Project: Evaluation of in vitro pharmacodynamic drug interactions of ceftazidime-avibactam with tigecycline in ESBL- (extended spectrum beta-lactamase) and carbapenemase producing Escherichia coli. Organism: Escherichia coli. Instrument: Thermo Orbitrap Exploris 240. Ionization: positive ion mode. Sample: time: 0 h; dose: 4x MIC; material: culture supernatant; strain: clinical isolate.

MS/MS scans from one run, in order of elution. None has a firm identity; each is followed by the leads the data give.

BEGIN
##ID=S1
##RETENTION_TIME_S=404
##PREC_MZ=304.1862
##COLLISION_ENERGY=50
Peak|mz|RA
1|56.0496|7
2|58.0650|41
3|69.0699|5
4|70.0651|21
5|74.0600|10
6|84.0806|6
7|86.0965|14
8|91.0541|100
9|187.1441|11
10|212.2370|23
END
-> Tentatively Thr-Ile-Ala, CCC(C)C(NC(=O)C(N)C(C)O)C(=O)NC(C)C(=O)O or a related isomer (C13H25N3O5, [M+H]+). A better scan would help confirm this. (p = 0.56) The spectrum may be mixed.
Annotated peaks: m/z 187.1441 C9H19N2O2+; m/z 91.0541 C7H7+; m/z 86.0965 C5H12N+; m/z 84.0806 C5H10N+; m/z 74.0600 C3H8NO+; m/z 70.0651 C4H8N+; m/z 69.0699 C5H9+; m/z 58.0650 C3H8N+; m/z 56.0496 C3H6N+
Structure candidates for C13H25N3O5 [M+H]+, most likely first: Thr-Ile-Ala, CCC(C)C(NC(=O)C(N)C(C)O)C(=O)NC(C)C(=O)O: 56%; Thr-Leu-Ala, CC(C)CC(NC(=O)C(N)C(C)O)C(=O)NC(C)C(=O)O: 3%; Thr-Ala-Ile, CCC(C)C(NC(=O)C(C)NC(=O)C(N)C(C)O)C(=O)O: 3%; not listed: 38%

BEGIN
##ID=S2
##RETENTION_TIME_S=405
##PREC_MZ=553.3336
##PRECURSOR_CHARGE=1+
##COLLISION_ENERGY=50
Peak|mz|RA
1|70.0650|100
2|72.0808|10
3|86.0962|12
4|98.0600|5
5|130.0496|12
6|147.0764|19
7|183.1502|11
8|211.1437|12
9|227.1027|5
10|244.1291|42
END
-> Tentatively CC(C)CC(N)C(=O)N1CCCC1C(=O)NC(C(=O)N1CCCC1C(=O)NC(CCC(N)=O)C(=O)O)C(C)C or a related isomer (C26H44N6O7, [M+H]+). (p = 0.54).
Annotated peaks: m/z 244.1291 C10H18N3O4+; m/z 227.1027 C10H15N2O4+; m/z 211.1437 C11H19N2O2+; m/z 147.0764 C5H11N2O3+; m/z 130.0496 C5H8NO3+; m/z 98.0600 C5H8NO+; m/z 86.0962 C5H12N+; m/z 72.0808 C4H10N+; m/z 70.0650 C4H8N+
Structure candidates for C26H44N6O7 [M+H]+, most likely first: CC(C)CC(N)C(=O)N1CCCC1C(=O)NC(C(=O)N1CCCC1C(=O)NC(CCC(N)=O)C(=O)O)C(C)C: 54%; not listed: 46%

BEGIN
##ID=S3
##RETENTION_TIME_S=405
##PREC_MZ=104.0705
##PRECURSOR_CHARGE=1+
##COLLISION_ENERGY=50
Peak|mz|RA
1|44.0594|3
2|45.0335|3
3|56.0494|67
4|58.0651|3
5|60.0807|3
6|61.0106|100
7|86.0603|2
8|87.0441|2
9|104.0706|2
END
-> C4H10NO2+; most likely C4H9NO2 as [M+H]+. No structure assigned. Some main peaks are unassigned, so the spectrum may be mixed.

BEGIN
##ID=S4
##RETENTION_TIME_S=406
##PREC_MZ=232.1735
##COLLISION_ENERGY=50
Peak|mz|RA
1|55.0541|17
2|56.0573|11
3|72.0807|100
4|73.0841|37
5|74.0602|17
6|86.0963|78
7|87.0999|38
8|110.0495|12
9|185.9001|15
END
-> Tentatively ValylIsoleucine, CCC(C)C(NC(=O)C(N)C(C)C)C(=O)O or a related isomer (C11H22N2O3, [M+H]+). Class: Carboxylic acids and derivatives. What was isolated is the M+1 isotope of that ion. (p = 0.51)

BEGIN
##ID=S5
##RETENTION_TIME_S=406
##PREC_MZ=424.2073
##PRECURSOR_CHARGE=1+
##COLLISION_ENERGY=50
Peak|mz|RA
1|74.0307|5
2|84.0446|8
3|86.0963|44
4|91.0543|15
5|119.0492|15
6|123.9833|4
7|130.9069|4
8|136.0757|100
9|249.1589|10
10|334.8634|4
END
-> Tentatively Tyr-Ile-Glu, CCC(C)C(NC(=O)C(N)Cc1ccc(O)cc1)C(=O)NC(CCC(=O)O)C(=O)O or a related isomer (C20H29N3O7, [M+H]+). Class: Polypeptides. (p = 0.53).
Annotated peaks: m/z 249.1589 C14H21N2O2+; m/z 136.0757 C8H10NO+; m/z 119.0492 C8H7O+; m/z 91.0543 C7H7+; m/z 86.0963 C5H12N+; m/z 84.0446 C4H6NO+
Structure candidates for C20H29N3O7 [M+H]+, most likely first: Tyr-Leu-Glu, CC(C)CC(NC(=O)C(N)Cc1ccc(O)cc1)C(=O)NC(CCC(=O)O)C(=O)O: 30%; Tyr-Ile-Glu, CCC(C)C(NC(=O)C(N)Cc1ccc(O)cc1)C(=O)NC(CCC(=O)O)C(=O)O: 5%; Tyr-Glu-Leu, CC(C)CC(NC(=O)C(CCC(=O)O)NC(=O)C(N)Cc1ccc(O)cc1)C(=O)O: 3%; not listed: 62%

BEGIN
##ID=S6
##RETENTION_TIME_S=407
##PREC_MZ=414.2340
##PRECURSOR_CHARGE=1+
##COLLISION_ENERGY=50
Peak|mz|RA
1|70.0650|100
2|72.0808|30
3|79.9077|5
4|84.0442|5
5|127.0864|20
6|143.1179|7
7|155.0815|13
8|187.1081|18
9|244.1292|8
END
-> Tentatively CC(N)C(=O)NC(C(=O)NCC(=O)N1CCCC1C(=O)NC(C)C(=O)O)C(C)C or a related isomer (C18H31N5O6, [M+H]+). (p = 0.51).
Annotated peaks: m/z 244.1292 C10H18N3O4+; m/z 187.1081 C8H15N2O3+; m/z 155.0815 C7H11N2O2+; m/z 143.1179 C7H15N2O+; m/z 127.0864 C6H11N2O+; m/z 84.0442 C4H6NO+; m/z 72.0808 C4H10N+; m/z 70.0650 C4H8N+
Structure candidates for C18H31N5O6 [M+H]+, most likely first: CC(N)C(=O)NC(C(=O)NCC(=O)N1CCCC1C(=O)NC(C)C(=O)O)C(C)C: 39%; CC(NC(=O)C1CCCN1C(=O)CNC(=O)C(C)NC(=O)C(N)C(C)C)C(=O)O (in silico): 3%; not listed: 58%

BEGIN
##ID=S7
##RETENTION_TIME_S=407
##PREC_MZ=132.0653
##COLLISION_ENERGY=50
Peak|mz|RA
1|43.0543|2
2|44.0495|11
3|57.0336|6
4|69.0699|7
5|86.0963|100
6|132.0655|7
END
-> Ion formula C5H10NO3+; adduct and structure open. Some main peaks are unassigned, so the spectrum may be mixed. The spectrum may be mixed.

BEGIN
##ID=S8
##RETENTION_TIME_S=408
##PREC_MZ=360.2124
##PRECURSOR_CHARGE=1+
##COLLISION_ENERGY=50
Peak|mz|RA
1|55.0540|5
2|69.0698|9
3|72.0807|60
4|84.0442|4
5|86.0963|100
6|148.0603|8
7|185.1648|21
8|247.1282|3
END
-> Tentatively Ile-Val-Glu, CCC(C)C(N)C(=O)NC(C(=O)NC(CCC(=O)O)C(=O)O)C(C)C or a related isomer (C16H29N3O6, [M+H]+). Class: Polypeptides. (p = 0.52).
Annotated peaks: m/z 185.1648 C10H21N2O+; m/z 148.0603 C5H10NO4+; m/z 86.0963 C5H12N+; m/z 84.0442 C4H6NO+; m/z 72.0807 C4H10N+; m/z 69.0698 C5H9+; m/z 55.0540 C4H7+
Structure candidates for C16H29N3O6 [M+H]+, most likely first: Ile-Val-Glu, CCC(C)C(N)C(=O)NC(C(=O)NC(CCC(=O)O)C(=O)O)C(C)C: 42%; Leu-Val-Glu, CC(C)CC(N)C(=O)NC(C(=O)NC(CCC(=O)O)C(=O)O)C(C)C: 6%; Val-Ile-Glu, CCC(C)C(NC(=O)C(N)C(C)C)C(=O)NC(CCC(=O)O)C(=O)O: 4%; not listed: 48%

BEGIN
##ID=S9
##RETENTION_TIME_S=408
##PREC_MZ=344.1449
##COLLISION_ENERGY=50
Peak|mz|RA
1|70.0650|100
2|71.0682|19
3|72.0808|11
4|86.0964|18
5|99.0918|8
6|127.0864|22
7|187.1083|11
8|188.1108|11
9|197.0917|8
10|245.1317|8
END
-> C14H22N3O7+; most likely C14H21N3O7 as [M+H]+. No structure assigned. (p = 0.86) The spectrum may be mixed.
Annotated peaks: m/z 197.0917 C9H13N2O3+; m/z 187.1083 C8H15N2O3+; m/z 127.0864 C6H11N2O+; m/z 99.0918 C5H11N2+; m/z 86.0964 C5H12N+; m/z 72.0808 C4H10N+; m/z 70.0650 C4H8N+

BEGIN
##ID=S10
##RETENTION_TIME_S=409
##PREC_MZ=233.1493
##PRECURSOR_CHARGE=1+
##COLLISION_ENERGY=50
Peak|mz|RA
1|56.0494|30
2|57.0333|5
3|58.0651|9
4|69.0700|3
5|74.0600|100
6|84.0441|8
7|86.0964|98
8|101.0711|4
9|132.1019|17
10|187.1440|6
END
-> C10H21N2O4+; most likely C10H20N2O4 as [M+H]+. No structure assigned. Class: Carboxylic acids and derivatives. (p = 0.98).
Annotated peaks: m/z 187.1440 C9H19N2O2+ (loss of CH2O2); m/z 132.1019 C6H14NO2+; m/z 86.0964 C5H12N+; m/z 84.0441 C4H6NO+; m/z 74.0600 C3H8NO+; m/z 58.0651 C3H8N+; m/z 57.0333 C3H5O+; m/z 56.0494 C3H6N+
Structure candidates for C10H20N2O4 [M+H]+, most likely first: Threonylleucine, CC(C)CC(NC(=O)C(N)C(C)O)C(=O)O: 30%; Thr-Ile, CCC(C)C(NC(=O)C(N)C(C)O)C(=O)O: 10%; not listed: 60%

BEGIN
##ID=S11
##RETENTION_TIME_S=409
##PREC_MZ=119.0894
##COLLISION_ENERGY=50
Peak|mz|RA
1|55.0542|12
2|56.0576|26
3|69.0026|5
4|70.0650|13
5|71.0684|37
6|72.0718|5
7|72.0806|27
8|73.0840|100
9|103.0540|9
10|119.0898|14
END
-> Ion formula C5H12NO2+; adduct and structure open. What was isolated is the M+1 isotope of that ion.

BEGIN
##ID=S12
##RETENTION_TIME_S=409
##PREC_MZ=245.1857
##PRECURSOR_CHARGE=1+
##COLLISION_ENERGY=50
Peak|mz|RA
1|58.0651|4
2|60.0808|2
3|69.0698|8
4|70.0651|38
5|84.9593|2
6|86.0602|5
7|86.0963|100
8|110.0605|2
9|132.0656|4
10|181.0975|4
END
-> Tentatively H-Leu-Ile-OH, CCC(C)C(NC(=O)C(N)CC(C)C)C(=O)O or a related isomer (C12H24N2O3, [M+H]+). Class: Carboxylic acids and derivatives. (p = 0.57).
Annotated peaks: m/z 86.0963 C5H12N+; m/z 86.0602 C4H8NO+; m/z 70.0651 C4H8N+; m/z 69.0698 C5H9+; m/z 58.0651 C3H8N+

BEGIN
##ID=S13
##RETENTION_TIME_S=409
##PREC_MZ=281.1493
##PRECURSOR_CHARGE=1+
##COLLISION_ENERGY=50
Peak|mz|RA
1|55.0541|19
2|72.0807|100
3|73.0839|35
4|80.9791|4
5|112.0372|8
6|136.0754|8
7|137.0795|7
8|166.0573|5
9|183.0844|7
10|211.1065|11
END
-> Likely Val-Tyr, CC(C)C(N)C(=O)NC(Cc1ccc(O)cc1)C(=O)O or a close isomer (C14H20N2O4, [M+H]+). Class: Carboxylic acids and derivatives. (p = 0.72).
Annotated peaks: m/z 136.0754 C8H10NO+; m/z 72.0807 C4H10N+; m/z 55.0541 C4H7+
Structure candidates for C14H20N2O4 [M+H]+, most likely first: Val-Tyr, CC(C)C(N)C(=O)NC(Cc1ccc(O)cc1)C(=O)O: 72%; not listed: 28%

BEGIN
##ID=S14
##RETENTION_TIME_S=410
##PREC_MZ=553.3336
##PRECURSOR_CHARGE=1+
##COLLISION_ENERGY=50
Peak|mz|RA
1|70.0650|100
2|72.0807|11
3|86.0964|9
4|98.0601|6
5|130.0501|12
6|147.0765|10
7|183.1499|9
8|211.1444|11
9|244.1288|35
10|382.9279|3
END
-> Tentatively CC(C)CC(N)C(=O)N1CCCC1C(=O)NC(C(=O)N1CCCC1C(=O)NC(CCC(N)=O)C(=O)O)C(C)C or a related isomer (C26H44N6O7, [M+H]+). (p = 0.53).
Annotated peaks: m/z 244.1288 C10H18N3O4+; m/z 211.1444 C11H19N2O2+; m/z 183.1499 C10H19N2O+; m/z 147.0765 C5H11N2O3+; m/z 130.0501 C5H8NO3+; m/z 98.0601 C5H8NO+; m/z 86.0964 C5H12N+; m/z 72.0807 C4H10N+; m/z 70.0650 C4H8N+
Structure candidates for C26H44N6O7 [M+H]+, most likely first: CC(C)CC(N)C(=O)N1CCCC1C(=O)NC(C(=O)N1CCCC1C(=O)NC(CCC(N)=O)C(=O)O)C(C)C: 53%; not listed: 47%

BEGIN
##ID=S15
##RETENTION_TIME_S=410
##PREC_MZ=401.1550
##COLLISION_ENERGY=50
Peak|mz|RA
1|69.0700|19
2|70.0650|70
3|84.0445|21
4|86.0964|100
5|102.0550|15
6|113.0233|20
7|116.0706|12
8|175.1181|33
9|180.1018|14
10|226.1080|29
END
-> Low-mass fragments fit 116.0706 C5H10NO2+, 113.0233 C5H5O3+, 102.0550 C4H8NO2+, 86.0964 C5H12N+, 84.0445 C4H6NO+, 70.0650 C4H8N+, 69.0700 C5H9+. Commonly read as 86.0964 (leucine or isoleucine immonium), 84.0445 (glutamate or glutamine fragment), 70.0650 (proline immonium), though other structures fit. No confident formula. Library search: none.
